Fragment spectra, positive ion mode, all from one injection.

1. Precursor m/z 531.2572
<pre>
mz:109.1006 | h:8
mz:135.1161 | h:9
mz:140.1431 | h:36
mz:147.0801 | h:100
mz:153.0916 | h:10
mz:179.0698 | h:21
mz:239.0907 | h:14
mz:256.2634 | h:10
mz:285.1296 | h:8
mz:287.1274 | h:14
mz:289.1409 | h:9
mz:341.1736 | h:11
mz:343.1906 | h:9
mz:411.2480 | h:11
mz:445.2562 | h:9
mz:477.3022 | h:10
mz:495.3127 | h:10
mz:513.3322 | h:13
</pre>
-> Small ions: 140.1431 C9H18N+, 135.1161 C10H15+, 109.1006 C8H13+. Formula: undetermined. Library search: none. It comes off at 323 s.

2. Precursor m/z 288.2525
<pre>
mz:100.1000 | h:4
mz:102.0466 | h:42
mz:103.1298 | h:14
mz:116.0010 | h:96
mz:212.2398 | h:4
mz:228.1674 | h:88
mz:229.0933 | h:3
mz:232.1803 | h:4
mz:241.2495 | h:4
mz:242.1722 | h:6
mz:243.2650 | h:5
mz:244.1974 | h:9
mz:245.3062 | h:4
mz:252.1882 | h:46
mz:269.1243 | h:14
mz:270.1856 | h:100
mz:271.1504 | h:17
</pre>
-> Tentative composition C16H34NO3+. A better scan would help confirm this. Much of the strong signal is not assigned to this ion. It comes off at 327 s.

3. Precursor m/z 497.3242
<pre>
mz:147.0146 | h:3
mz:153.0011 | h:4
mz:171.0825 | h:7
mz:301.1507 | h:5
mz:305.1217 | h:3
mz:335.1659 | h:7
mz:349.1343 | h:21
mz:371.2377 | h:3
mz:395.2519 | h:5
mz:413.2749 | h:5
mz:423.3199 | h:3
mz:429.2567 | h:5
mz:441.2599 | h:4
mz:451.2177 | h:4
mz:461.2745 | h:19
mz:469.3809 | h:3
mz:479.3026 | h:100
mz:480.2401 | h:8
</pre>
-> The ion is C31H45O5+. A better scan would help confirm this. Much of the strong signal is not assigned to this ion. It comes off at 305 s.

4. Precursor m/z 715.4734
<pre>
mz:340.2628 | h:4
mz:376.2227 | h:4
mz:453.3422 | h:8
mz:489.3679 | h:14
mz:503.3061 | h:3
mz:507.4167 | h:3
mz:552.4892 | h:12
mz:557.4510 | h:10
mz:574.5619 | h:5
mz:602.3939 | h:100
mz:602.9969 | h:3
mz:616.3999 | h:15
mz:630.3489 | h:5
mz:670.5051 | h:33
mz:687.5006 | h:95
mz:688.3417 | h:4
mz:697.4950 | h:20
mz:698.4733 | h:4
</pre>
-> [M+H]+ of C38H62N6O7; a weak lead is Thermoactinoamide A, CCC(C)C1NC(=O)C(CC(C)C)NC(=O)C(CC(C)C)NC(=O)C(CC(C)C)NC(=O)C(C(C)C)NC(=O)C(Cc2ccc(O)cc2)NC1=O or something close to it. Much of the strong signal is not assigned to this ion. It comes off at 326 s.

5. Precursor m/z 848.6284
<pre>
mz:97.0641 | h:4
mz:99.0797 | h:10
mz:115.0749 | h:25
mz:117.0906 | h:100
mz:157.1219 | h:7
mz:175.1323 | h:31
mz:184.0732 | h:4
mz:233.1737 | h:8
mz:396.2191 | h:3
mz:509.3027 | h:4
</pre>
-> [M+NH4]+ of C42H86O15, probably CC(O)COC(C)COC(C)COC(C)COC(C)COC(C)COC(C)COC(C)COC(C)COC(C)COC(C)COC(C)COC(C)COC(C)CO. (p = 0.77). It comes off at 314 s.
Chance of each structure for C42H86O15 [M+NH4]+: CC(O)COC(C)COC(C)COC(C)COC(C)COC(C)COC(C)COC(C)COC(C)COC(C)COC(C)COC(C)COC(C)COC(C)CO: 77%; other: 23%
Annotated peaks: 99.0797 = C6H11O+; 115.0749 = C6H11O2+; 117.0906 = C6H13O2+; 157.1219 = C9H17O2+; 175.1323 = C9H19O3+; 233.1737 = C12H25O4+

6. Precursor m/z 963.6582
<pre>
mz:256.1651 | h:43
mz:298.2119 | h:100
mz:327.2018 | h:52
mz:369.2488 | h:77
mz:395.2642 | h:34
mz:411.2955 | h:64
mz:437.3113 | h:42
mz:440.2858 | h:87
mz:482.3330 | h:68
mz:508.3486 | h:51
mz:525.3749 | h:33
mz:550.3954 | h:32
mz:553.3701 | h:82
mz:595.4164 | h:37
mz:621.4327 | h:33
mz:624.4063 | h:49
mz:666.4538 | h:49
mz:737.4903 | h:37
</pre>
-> Likely formula C24H43N5O5 ([2M+H]+, ion C48H87N10O10+). This ion alone may not settle the call. (p = 0.78). It comes off at 329 s.
Annotated peaks: 256.1651 = C12H22N3O3+; 298.2119 = C15H28N3O3+

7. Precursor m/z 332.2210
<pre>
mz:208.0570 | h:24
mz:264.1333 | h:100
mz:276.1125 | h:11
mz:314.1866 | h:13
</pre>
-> Tentative composition C20H30NO3+. Much of the strong signal is not assigned to this ion. It comes off at 307 s.

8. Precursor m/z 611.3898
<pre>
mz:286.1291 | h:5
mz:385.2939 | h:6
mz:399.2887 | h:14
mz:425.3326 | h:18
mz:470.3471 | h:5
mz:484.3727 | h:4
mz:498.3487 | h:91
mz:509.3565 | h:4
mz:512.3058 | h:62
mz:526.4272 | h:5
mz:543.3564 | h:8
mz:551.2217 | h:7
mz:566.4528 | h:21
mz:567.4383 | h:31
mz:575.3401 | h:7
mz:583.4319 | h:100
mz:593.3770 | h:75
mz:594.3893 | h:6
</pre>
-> Tentative composition C35H56NaO7+. It comes off at 317 s.

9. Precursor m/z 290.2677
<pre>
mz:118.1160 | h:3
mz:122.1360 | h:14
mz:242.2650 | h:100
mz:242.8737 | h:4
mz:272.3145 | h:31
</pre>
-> Tentative composition C16H36NO3+. Much of the strong signal is not assigned to this ion. It comes off at 322 s.

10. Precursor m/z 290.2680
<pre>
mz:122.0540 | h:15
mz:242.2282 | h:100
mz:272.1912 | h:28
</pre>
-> The ion is C16H36NO3+. A better scan would help confirm this. Much of the strong signal is not assigned to this ion. It comes off at 312 s.

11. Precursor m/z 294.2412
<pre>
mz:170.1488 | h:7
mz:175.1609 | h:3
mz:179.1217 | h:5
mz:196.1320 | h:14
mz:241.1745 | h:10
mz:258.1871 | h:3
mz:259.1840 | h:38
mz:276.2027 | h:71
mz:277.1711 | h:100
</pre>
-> The ion is C18H32NO2+. A better scan would help confirm this. Much of the strong signal is not assigned to this ion. It comes off at 318 s.

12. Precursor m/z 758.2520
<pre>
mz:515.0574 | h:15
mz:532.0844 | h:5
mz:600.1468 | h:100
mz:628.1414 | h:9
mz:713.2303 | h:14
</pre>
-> Neutral losses: CH3NO to 713.2303. Ranked ion formulas (unconfirmed): C39H40N3O13+ (score 0.13, explains 100%). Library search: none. It comes off at 307 s.

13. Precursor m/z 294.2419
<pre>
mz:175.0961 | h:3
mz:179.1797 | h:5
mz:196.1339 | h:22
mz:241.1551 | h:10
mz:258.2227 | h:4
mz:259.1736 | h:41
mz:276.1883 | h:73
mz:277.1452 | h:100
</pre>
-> The ion is C18H32NO2+. A better scan would help confirm this. Much of the strong signal is not assigned to this ion. It comes off at 308 s.

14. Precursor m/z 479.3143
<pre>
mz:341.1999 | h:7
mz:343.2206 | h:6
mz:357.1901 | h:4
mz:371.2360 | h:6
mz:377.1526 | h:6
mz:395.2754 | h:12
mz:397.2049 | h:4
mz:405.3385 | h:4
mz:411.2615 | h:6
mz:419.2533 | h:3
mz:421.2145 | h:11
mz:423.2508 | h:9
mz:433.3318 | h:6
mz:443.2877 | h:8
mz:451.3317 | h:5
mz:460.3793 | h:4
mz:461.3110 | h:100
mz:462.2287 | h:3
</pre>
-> Tentative composition C31H43O4+. This ion alone may not settle the call. Much of the strong signal is not assigned to this ion. It comes off at 321 s.

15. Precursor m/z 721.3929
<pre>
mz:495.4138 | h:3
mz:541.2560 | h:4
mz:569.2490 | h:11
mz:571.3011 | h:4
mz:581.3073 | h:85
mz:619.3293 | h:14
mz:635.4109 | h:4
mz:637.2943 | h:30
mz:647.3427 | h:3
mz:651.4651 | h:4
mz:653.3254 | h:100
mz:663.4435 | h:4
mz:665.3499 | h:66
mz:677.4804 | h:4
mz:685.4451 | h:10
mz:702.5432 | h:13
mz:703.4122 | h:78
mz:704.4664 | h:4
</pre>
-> Tentative composition C43H53N4O6+. A better scan would help confirm this. It comes off at 304 s.

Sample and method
Source given for the study: soil microbial community
MS platform: LTQ Orbitrap Velos Pro
Preparation in this study: Soil extracted with MPLEx (chloroform/methanol/water); lipid layer analysed by reversed-phase LC-MS/MS (CSH C18, 34 min gradient) on an LTQ Orbitrap Velos Pro, positive mode, HCD and CID.
Study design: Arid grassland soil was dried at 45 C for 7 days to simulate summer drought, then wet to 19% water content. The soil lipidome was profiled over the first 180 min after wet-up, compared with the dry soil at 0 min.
Time: 10 min after wet-up
Method: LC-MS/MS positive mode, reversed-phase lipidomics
Material: arid grassland soil
Treatment: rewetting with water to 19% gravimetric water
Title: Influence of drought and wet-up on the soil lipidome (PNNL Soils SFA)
